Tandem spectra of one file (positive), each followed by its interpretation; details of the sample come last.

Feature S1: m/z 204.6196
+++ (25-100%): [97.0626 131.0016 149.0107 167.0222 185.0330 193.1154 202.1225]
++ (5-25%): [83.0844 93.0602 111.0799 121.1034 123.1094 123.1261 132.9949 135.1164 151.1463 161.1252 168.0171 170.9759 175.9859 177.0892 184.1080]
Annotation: No confident match or formula. Elutes at 406 s.

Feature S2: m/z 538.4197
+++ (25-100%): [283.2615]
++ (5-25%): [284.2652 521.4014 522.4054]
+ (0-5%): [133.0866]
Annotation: Formula candidates: C28H61NO6P+, score 0.09. Elutes at 455 s.

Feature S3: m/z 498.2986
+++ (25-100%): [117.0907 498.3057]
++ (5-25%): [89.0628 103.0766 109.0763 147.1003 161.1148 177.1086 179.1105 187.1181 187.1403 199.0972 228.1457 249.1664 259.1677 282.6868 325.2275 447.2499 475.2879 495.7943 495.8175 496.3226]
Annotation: Best ion formula, uncertain: C21H44N3O10+. A better scan would help confirm this. Confidence 0.73. Elutes at 322 s.
Fragment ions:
- 498.3057 = C21H44N3O10+ (precursor)
- 249.1664 = C19H21+
- 199.0972 = C10H15O4+
- 117.0907 = C6H13O2+
- 109.0763 = C6H9N2+
- 103.0766 = C5H11O2+
Ranked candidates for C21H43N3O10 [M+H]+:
- 0.25 COCCOCCOCCOCCOCCOCCOCCOCCOCCOCCN=[N+]=[N-]
- 0.75 other

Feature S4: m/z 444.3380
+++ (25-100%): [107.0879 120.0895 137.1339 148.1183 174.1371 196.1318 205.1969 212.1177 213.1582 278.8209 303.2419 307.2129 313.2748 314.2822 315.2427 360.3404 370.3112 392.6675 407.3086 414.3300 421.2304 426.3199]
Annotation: Losses from the precursor: CH2O to 414.3300. Fragments with one fitting formula: 137.1339 C10H17+. Elutes at 467 s.

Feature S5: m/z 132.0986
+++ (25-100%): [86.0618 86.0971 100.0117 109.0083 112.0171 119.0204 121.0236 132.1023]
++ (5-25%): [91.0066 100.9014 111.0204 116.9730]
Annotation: No annotation. Elutes at 509 s.

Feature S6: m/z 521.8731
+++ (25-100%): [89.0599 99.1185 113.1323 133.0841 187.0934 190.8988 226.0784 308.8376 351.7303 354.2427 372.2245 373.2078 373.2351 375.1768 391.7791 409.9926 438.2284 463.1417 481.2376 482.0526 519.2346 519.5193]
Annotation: Fragments with one fitting formula: 113.1323 C8H17+, 99.1185 C7H15+, 89.0599 C4H9O2+. Often a marker: 89.0599 (polyethylene glycol unit); isomers are possible. Elutes at 527 s.

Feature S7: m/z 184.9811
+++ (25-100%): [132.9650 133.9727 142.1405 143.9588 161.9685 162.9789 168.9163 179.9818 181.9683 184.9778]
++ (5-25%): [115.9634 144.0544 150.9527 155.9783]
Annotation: Likely inorganic or metal-containing ion. A better scan would help confirm this. Confidence 0.62. Elutes at 560 s.

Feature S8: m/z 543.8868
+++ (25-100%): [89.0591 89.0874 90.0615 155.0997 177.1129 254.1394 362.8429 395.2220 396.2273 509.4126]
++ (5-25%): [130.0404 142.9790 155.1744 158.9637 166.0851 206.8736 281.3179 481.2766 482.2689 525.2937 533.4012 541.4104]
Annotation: Fragments with one fitting formula: 89.0591 C4H9O2+. Often a marker: 89.0591 (polyethylene glycol unit); isomers are possible. Elutes at 526 s.

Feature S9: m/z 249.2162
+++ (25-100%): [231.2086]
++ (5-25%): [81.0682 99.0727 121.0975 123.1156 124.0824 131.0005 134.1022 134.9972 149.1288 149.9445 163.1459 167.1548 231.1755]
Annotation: Formula candidates: C12H29N2O3+, score 0.71. Top candidate: [M+H]+ of C12H28N2O3. If C12H29N2O3+: fragments: 231.2086 C12H27N2O2+, 167.1548 C10H19N2+, 163.1459 C7H19N2O2+, 149.1288 C6H17N2O2+, 123.1156 C9H15+, 121.0975 C4H13N2O2+, 81.0682 C6H9+. Elutes at 440 s.

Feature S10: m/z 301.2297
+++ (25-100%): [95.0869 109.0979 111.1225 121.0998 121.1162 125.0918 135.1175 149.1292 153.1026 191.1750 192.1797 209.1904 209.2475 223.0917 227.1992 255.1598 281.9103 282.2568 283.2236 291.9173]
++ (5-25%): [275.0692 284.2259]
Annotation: Fragments with one fitting formula: 135.1175 C10H15+, 95.0869 C7H11+. Elutes at 365 s.

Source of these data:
Species: Homo sapiens
Acquired on: maXis
Extract: ethanol-water 1:1
Material: facial skin swab
Method: C18 reverse phase, ESI positive, maXis
Clinical group: healthy
Study: Shiseido skin samples
MassIVE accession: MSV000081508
